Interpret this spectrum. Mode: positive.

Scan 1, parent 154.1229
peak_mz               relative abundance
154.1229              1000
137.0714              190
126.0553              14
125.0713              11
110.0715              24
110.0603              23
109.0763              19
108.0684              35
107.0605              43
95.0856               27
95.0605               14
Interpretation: Best ion formula, uncertain: C9H16NO+. RT = 0.4 min

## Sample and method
Sample origin: Homo sapiens
MS platform: Q Exactive
Preparation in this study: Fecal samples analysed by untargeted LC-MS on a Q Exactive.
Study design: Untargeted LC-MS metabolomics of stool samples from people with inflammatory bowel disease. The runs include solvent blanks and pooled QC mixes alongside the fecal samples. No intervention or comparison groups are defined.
Material: feces
Clinical group: inflammatory bowel disease
Project: IBD Stool Samples Metabolomics
Repository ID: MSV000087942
